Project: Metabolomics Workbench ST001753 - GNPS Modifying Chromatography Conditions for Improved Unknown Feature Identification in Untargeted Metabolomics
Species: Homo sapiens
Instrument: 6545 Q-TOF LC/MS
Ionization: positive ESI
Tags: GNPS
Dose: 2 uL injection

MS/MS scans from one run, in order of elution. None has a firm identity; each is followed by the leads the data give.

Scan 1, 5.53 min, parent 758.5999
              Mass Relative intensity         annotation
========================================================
           184.073                999       C5H15NO4P+
           701.557                 35
Annotation: Likely formula C43H84NO7P ([M+H]+, ion C43H85NO7P+). Likely class: Glycerophospholipids. Confidence 0.87.

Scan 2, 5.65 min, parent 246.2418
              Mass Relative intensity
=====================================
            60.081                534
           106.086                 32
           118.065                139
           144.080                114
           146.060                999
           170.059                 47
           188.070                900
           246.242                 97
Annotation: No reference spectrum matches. No confident formula. Fragments with one fitting formula: 60.081 C3H10N+.

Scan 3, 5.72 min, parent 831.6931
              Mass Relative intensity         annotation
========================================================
            59.059                 44
           124.999                 78         C2H6O4P+
           184.074                999
           185.077                103
           490.455                 38
           582.292                 32
           831.690                546 C47H96N2O7P+ (precursor)
Annotation: Likely formula C47H95N2O7P ([M+H]+, ion C47H96N2O7P+). Confidence 0.83.

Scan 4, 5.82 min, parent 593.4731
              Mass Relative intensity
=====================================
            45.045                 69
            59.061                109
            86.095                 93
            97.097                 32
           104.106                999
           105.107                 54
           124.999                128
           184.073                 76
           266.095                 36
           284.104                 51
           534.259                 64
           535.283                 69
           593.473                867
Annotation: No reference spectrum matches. No confident formula. Fragments with one fitting formula: 104.106 C5H14NO+, 59.061 C2H7N2+. Commonly read as 104.106 (choline), though other structures fit.

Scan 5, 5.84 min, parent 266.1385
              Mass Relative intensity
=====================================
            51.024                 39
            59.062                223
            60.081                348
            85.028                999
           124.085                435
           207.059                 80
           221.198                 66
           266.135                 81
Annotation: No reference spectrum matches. No confident formula. Fragments with one fitting formula: 85.028 C4H5O2+, 60.081 C3H10N+, 59.062 C2H7N2+. Commonly read as 85.028 (the acylcarnitine marker), though other structures fit.

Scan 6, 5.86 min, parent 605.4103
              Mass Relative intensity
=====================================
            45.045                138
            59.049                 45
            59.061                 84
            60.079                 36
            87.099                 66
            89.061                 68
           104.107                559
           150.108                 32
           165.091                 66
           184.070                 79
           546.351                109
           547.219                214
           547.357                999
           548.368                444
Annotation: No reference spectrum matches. No confident formula. Fragments with one fitting formula: 104.107 C5H14NO+, 89.061 C4H9O2+, 59.061 C2H7N2+. Commonly read as 104.107 (choline), though other structures fit.

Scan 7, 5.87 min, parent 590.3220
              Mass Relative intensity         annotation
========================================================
            46.065                 49           C2H8N+
           104.108                999         C5H14NO+
           146.977                 61
           161.131                 31
           184.073                193
           221.134                 86
           531.249                151 C27H41NaO7P+ loss of C3H9N
           532.243                111 C26H40NNaO7P+ loss of C4H10
           546.351                115
           547.352                 37
           572.369                169
           590.318                480 C30H50NNaO7P+ (precursor)
Annotation: Probably LPC 22:6, C30H50NO7P, as [M+Na]+. Another ion of the same compound would help confirm this. Confidence 0.76.

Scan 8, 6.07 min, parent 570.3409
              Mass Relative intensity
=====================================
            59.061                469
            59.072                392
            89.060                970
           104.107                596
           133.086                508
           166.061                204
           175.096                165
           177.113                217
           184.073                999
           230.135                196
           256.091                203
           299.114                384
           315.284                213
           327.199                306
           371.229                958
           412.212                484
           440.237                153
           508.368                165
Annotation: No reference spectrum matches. No confident formula. Fragments with one fitting formula: 104.107 C5H14NO+, 89.060 C4H9O2+, 59.061 C2H7N2+. Commonly read as 104.107 (choline), 89.060 (polyethylene glycol unit), though other structures fit.

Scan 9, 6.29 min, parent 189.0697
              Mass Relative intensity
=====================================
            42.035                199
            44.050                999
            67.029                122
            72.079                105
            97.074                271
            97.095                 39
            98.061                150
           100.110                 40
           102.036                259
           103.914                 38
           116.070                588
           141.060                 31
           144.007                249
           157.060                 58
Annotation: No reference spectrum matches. Formula candidates: C7H13N2O2S+, score 0.41. Fragments with one fitting formula: 116.070 C5H10NO2+, 67.029 C3H3N2+, 44.050 C2H6N+, 42.035 C2H4N+.

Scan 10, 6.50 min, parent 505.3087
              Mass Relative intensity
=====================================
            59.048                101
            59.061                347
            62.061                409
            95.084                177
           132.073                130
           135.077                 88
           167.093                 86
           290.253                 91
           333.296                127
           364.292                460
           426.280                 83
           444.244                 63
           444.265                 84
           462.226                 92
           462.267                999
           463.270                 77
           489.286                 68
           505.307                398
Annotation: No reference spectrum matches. No confident formula. Fragments with one fitting formula: 62.061 C2H8NO+, 59.061 C2H7N2+.

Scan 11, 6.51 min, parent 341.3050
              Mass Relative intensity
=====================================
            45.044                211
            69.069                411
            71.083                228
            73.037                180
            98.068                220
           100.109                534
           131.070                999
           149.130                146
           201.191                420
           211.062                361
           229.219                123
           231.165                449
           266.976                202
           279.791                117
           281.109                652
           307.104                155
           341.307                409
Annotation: Tentative composition C21H41O3+. Some main peaks are unassigned, so the spectrum may be mixed.

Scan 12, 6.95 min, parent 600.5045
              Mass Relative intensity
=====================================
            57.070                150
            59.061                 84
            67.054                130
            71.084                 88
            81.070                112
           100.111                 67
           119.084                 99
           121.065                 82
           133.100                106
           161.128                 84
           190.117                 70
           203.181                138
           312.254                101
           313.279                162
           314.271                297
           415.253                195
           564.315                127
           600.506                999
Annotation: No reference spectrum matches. No confident formula. Fragments with one fitting formula: 100.111 C6H14N+, 81.070 C6H9+, 67.054 C5H7+, 59.061 C2H7N2+, 57.070 C4H9+.

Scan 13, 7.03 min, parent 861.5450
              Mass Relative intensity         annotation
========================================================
            95.085                 84           C7H11+
           313.261                 45
           579.285                166
           582.316                 41
           601.519                999        C39H69O4+
           602.524                283
           632.901                 60
           781.735                 31
           861.540                306 C45H82O13P+ (precursor)
Annotation: Likely formula C45H81O13P ([M+H]+, ion C45H82O13P+). Confidence 0.78.

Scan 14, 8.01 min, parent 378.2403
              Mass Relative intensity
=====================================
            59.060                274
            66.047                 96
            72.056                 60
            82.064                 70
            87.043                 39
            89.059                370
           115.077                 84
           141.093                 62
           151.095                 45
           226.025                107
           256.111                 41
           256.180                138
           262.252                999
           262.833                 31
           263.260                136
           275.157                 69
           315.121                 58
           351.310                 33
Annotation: Composition C18H37NO5P+; not identified further.

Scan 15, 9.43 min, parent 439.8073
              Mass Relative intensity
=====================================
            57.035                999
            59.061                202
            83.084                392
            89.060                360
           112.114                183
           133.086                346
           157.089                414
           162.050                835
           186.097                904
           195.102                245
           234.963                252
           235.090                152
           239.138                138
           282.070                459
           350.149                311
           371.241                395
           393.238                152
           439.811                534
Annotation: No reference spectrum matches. No confident formula. Fragments with one fitting formula: 89.060 C4H9O2+, 83.084 C6H11+, 59.061 C2H7N2+. Commonly read as 89.060 (polyethylene glycol unit), though other structures fit.
